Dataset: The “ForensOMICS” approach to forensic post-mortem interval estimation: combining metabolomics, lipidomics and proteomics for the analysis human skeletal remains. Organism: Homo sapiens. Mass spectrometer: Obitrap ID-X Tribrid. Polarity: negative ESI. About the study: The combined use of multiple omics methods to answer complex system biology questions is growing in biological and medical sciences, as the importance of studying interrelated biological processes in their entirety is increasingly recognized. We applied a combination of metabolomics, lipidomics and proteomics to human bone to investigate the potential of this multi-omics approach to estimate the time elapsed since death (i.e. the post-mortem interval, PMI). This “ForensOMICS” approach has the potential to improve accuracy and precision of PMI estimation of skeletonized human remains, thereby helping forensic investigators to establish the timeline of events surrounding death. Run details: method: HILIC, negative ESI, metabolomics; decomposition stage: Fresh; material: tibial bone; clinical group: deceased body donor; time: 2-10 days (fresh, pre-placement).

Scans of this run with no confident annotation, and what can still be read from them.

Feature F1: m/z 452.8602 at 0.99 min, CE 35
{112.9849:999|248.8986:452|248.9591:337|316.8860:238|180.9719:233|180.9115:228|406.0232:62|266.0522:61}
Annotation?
Likely inorganic or metal-containing ion. The spectrum may be mixed.

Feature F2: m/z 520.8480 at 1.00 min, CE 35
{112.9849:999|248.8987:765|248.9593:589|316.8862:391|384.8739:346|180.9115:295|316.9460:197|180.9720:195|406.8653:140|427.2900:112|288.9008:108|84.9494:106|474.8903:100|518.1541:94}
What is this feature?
Likely inorganic or metal-containing ion. The spectrum may be mixed.

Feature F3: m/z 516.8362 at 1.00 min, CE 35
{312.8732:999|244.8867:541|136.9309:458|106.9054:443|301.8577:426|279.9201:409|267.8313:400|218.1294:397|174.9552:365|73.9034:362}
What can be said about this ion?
Likely inorganic or metal-containing ion. The spectrum may be mixed.

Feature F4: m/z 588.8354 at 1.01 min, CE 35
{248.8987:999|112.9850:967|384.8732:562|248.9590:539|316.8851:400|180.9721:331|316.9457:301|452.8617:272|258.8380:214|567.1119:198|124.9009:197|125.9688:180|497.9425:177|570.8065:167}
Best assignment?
Likely inorganic or metal-containing ion. The spectrum may be mixed.

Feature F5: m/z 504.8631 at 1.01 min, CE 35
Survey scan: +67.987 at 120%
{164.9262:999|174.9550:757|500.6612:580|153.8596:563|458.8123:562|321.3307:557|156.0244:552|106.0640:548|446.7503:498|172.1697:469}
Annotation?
Likely inorganic or metal-containing ion.

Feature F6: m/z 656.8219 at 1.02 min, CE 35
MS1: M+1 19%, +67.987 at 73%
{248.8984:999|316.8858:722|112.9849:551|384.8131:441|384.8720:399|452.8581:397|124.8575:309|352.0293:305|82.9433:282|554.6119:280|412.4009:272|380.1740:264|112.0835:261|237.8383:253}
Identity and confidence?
Likely inorganic or metal-containing ion.

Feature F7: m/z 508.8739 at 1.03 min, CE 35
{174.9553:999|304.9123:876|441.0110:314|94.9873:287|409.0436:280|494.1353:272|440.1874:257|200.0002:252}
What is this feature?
Likely inorganic or metal-containing ion. This scan alone may not settle the call. The spectrum may be mixed.

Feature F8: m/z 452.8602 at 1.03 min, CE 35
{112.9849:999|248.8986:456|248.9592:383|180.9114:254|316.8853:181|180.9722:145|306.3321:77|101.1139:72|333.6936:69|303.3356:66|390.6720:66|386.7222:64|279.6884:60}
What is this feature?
Likely inorganic or metal-containing ion. The spectrum may be mixed.

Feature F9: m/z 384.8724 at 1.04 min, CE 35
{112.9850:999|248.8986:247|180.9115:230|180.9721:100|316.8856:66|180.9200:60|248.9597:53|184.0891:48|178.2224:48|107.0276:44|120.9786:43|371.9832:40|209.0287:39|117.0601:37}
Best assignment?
Likely inorganic or metal-containing ion. The spectrum may be mixed.

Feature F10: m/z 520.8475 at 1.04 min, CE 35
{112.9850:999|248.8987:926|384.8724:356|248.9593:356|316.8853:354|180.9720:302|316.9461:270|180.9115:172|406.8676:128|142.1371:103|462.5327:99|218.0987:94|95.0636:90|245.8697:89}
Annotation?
Likely inorganic or metal-containing ion. The spectrum may be mixed.

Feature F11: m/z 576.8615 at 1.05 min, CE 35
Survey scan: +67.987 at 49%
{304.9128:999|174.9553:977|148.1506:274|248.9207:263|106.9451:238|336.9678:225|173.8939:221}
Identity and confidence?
Likely inorganic or metal-containing ion.

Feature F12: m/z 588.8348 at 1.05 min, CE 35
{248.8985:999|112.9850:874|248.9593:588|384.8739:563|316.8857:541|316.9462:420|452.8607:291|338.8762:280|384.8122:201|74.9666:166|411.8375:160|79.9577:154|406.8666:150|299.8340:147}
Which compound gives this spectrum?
Likely inorganic or metal-containing ion. The spectrum may be mixed.

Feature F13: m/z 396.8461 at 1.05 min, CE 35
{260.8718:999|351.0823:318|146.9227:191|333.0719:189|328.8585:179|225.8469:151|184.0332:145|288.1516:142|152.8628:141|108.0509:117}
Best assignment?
Likely inorganic or metal-containing ion. The spectrum may be mixed.

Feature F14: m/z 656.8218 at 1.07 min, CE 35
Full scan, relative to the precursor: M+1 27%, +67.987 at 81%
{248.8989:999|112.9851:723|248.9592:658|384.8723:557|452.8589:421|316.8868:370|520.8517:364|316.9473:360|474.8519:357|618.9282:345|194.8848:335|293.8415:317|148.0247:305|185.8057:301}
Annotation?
Likely inorganic or metal-containing ion.

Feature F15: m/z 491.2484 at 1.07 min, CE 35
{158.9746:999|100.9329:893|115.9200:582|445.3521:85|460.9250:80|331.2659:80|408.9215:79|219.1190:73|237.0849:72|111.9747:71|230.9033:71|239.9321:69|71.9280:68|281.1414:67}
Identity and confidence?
Unassigned. The spectrum may be mixed.
